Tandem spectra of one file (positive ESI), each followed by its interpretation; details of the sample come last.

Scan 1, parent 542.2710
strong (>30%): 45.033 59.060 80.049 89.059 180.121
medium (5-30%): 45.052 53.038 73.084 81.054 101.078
Best ion formula, uncertain: C25H40N3O10+. This spectrum alone may not be enough to confirm it. (p = 0.69). Eluted at 512 s.

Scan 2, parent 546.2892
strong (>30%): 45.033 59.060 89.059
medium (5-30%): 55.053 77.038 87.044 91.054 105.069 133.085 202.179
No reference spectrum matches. No formula scored well. By mass alone: 91.054 C7H7+. Possible markers: 91.054 (benzyl or tropylium). Eluted at 538 s.

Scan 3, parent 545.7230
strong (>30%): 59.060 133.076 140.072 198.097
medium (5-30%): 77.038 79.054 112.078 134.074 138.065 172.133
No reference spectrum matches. No formula scored well. Eluted at 541 s.

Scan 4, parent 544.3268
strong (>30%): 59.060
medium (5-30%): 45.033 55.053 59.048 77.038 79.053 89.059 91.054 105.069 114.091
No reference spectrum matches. No formula scored well. By mass alone: 91.054 C7H7+. Possible markers: 91.054 (benzyl or tropylium). Eluted at 529 s.

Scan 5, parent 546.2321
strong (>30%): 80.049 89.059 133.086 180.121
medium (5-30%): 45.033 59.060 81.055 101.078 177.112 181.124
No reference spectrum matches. No formula scored well. By mass alone: 80.049 C5H6N+. Eluted at 513 s.

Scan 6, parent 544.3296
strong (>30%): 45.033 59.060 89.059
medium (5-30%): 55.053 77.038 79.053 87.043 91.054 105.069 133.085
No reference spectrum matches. No formula scored well. By mass alone: 91.054 C7H7+. Possible markers: 91.054 (benzyl or tropylium). Eluted at 537 s.

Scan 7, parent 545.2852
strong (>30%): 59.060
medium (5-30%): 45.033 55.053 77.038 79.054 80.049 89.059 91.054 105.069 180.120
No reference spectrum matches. No formula scored well. By mass alone: 91.054 C7H7+, 80.049 C5H6N+. Possible markers: 91.054 (benzyl or tropylium). Eluted at 524 s.

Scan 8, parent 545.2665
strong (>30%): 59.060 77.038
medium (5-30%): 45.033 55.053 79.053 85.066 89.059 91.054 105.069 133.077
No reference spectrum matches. No formula scored well. Eluted at 541 s.

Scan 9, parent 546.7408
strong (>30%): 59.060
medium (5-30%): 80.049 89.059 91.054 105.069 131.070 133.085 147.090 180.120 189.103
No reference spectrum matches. No formula scored well. By mass alone: 131.070 C6H11O3+, 91.054 C7H7+, 80.049 C5H6N+. Eluted at 527 s.

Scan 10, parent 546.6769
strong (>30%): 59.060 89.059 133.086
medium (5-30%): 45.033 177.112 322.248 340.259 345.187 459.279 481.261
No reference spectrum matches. No formula scored well. Eluted at 532 s.

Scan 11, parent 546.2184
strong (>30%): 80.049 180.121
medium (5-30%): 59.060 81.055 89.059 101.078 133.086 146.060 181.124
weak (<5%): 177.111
Best ion formula, uncertain: C24H36NO13+. This spectrum alone may not be enough to confirm it. Much of the strong signal is not assigned to this ion. Eluted at 516 s.

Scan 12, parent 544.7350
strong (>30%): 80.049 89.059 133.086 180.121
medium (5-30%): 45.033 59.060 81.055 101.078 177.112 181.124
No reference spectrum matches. No formula scored well. By mass alone: 89.059 C4H9O2+, 80.049 C5H6N+. Possible markers: 89.059 (polyethylene glycol unit). Eluted at 513 s.

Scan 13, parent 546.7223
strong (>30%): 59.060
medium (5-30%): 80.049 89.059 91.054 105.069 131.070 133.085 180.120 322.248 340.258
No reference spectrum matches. No formula scored well. By mass alone: 131.070 C6H11O3+, 91.054 C7H7+, 80.049 C5H6N+. Eluted at 528 s.

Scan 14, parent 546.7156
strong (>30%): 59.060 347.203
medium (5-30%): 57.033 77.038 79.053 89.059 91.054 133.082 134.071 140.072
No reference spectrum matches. No formula scored well. By mass alone: 134.071 C7H8N3+. Eluted at 547 s.

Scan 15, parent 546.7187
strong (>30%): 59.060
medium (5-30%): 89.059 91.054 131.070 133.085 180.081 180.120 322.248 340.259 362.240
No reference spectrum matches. No formula scored well. By mass alone: 91.054 C7H7+. Eluted at 530 s.

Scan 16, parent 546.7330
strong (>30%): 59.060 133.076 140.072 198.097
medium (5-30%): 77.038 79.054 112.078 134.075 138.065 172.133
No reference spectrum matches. No formula scored well. Eluted at 542 s.

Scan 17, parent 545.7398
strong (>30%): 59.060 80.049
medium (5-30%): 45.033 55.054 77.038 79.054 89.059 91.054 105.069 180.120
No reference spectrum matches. No formula scored well. By mass alone: 91.054 C7H7+, 80.049 C5H6N+. Possible markers: 91.054 (benzyl or tropylium). Eluted at 522 s.

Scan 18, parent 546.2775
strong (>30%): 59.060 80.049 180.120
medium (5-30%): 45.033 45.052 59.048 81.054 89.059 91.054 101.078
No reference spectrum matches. No formula scored well. By mass alone: 91.054 C7H7+, 80.049 C5H6N+. Eluted at 518 s.

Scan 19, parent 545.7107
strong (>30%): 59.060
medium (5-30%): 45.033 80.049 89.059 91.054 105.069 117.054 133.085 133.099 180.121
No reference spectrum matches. No formula scored well. By mass alone: 117.054 C5H9O3+, 91.054 C7H7+, 89.059 C4H9O2+, 80.049 C5H6N+. Possible markers: 89.059 (polyethylene glycol unit). Eluted at 510 s.

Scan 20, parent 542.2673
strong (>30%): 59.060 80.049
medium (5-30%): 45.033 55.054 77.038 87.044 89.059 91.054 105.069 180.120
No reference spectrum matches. No formula scored well. By mass alone: 105.069 C8H9+, 91.054 C7H7+, 80.049 C5H6N+. Possible markers: 91.054 (benzyl or tropylium). Eluted at 521 s.

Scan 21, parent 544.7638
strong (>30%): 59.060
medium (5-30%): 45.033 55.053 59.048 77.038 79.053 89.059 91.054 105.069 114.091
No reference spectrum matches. No formula scored well. By mass alone: 91.054 C7H7+. Possible markers: 91.054 (benzyl or tropylium). Eluted at 531 s.

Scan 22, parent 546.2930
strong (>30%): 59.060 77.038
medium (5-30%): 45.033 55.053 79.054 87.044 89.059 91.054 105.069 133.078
Best ion formula, uncertain: C23H48NO11S+. This spectrum alone may not be enough to confirm it. (p = 0.58). Eluted at 541 s.

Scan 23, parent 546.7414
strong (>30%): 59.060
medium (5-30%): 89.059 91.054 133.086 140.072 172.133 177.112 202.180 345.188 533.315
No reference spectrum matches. No formula scored well. Eluted at 539 s.

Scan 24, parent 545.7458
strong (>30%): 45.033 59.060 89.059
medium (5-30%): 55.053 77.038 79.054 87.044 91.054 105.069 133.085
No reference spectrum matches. No formula scored well. By mass alone: 91.054 C7H7+. Possible markers: 91.054 (benzyl or tropylium). Eluted at 536 s.

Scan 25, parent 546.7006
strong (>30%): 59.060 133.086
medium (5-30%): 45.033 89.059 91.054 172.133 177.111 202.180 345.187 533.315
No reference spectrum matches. No formula scored well. By mass alone: 91.054 C7H7+. Eluted at 537 s.

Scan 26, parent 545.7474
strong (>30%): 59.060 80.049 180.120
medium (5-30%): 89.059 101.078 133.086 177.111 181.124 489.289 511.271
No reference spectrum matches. No formula scored well. By mass alone: 80.049 C5H6N+. Eluted at 519 s.

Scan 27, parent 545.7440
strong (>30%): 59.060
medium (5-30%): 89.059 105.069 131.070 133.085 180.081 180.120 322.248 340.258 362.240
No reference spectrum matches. No formula scored well. By mass alone: 131.070 C6H11O3+. Eluted at 530 s.

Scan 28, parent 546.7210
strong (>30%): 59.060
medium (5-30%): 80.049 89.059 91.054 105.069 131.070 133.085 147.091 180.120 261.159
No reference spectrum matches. No formula scored well. By mass alone: 91.054 C7H7+, 80.049 C5H6N+. Eluted at 524 s.

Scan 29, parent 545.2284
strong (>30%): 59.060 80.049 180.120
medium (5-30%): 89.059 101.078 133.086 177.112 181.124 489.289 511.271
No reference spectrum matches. No formula scored well. By mass alone: 80.049 C5H6N+. Eluted at 520 s.

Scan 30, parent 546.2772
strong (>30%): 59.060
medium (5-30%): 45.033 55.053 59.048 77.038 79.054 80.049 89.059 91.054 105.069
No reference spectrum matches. No formula scored well. By mass alone: 91.054 C7H7+, 80.049 C5H6N+. Possible markers: 91.054 (benzyl or tropylium). Eluted at 525 s.

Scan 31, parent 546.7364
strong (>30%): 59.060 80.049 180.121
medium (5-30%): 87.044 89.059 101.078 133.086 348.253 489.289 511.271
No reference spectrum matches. No formula scored well. By mass alone: 80.049 C5H6N+. Eluted at 520 s.

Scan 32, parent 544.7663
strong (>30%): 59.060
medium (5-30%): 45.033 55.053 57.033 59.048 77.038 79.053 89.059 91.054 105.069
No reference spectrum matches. No formula scored well. Eluted at 546 s.

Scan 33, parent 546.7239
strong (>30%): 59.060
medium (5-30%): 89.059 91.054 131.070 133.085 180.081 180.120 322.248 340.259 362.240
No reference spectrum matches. No formula scored well. By mass alone: 131.070 C6H11O3+. Eluted at 529 s.

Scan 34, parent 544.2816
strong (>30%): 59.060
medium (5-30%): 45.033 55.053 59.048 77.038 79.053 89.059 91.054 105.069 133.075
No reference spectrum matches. No formula scored well. Eluted at 545 s.

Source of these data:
Organism listed for the study: Water
Sample metadata: material: river water passive sampler extract; method: pre-defined method, reversed-phase LC-HRMS
